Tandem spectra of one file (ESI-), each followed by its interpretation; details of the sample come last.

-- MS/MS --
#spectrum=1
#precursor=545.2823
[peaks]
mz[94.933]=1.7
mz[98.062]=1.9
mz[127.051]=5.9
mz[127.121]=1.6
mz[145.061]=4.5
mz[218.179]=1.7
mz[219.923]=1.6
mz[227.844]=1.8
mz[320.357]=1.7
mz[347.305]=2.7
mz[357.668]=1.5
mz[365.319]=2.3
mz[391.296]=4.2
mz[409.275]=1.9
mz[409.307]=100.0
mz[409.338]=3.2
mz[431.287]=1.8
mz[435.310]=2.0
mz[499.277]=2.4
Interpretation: Unassigned. Eluted at 3.6 min. Collision energy 30.

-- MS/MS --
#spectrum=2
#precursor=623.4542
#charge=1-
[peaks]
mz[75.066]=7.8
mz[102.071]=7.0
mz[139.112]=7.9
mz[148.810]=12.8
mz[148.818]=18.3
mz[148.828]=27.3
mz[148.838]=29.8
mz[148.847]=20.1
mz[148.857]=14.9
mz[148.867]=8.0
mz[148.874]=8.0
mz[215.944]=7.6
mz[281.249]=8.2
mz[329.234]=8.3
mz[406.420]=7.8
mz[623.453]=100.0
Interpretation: Best ion formula, uncertain: C36H63O8-. This scan alone may not settle the call. Much of the strong signal is not assigned to this ion. Eluted at 3.4 min. Collision energy 30.

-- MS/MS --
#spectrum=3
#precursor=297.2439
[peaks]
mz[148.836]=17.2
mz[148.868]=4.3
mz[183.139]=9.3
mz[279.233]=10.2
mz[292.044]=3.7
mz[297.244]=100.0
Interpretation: Ion formula C18H33O3-; adduct and structure open. This scan alone may not settle the call. Eluted at 3.4 min. Collision energy 30.

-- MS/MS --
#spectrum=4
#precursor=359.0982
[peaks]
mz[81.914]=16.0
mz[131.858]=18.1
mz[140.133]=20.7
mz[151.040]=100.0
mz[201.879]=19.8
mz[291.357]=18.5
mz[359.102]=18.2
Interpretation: Best ion formula, uncertain: C15H19O10-. Eluted at 3.2 min. Collision energy 30.
Peak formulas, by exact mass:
- 151.040: C8H7O3-
- 359.102: C15H19O10- (precursor)

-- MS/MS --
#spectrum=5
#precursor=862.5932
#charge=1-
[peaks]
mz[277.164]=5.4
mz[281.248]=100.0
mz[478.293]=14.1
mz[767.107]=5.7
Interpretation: Best ion formula, uncertain: C49H85NO9P-. This scan alone may not settle the call. Eluted at 3.4 min. Collision energy 30.
Peak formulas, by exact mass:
- 281.248: C18H33O2-
- 478.293: C23H45NO7P-

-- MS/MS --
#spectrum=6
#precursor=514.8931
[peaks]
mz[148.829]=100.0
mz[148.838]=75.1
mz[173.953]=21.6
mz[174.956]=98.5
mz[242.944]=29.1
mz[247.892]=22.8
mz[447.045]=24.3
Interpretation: Reads as inorganic or metal-containing ion. Eluted at 3.2 min. Collision energy 30.

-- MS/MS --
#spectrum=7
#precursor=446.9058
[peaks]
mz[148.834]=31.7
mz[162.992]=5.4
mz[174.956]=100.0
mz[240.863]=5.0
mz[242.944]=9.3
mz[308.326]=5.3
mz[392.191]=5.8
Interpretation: Reads as inorganic or metal-containing ion. Eluted at 3.2 min. Collision energy 30.

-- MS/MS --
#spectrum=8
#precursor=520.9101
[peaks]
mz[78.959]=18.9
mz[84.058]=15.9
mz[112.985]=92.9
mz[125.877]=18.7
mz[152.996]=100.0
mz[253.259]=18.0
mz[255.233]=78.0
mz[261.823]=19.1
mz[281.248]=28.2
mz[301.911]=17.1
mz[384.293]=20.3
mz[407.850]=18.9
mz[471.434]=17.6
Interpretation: Reads as inorganic or metal-containing ion. This scan alone may not settle the call. The spectrum may be mixed. Eluted at 3.2 min. Collision energy 30.

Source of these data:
Source: Helicoverpa armigera
Mass spectrometer: Thermo Fusion Tribrid Orbitrap
Method: negative mode
Medium: artificial diet
Treatment: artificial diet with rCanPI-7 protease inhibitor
Material: whole larvae
Time: early response (0.5-6 h)
Run details: sample source: Early
Title: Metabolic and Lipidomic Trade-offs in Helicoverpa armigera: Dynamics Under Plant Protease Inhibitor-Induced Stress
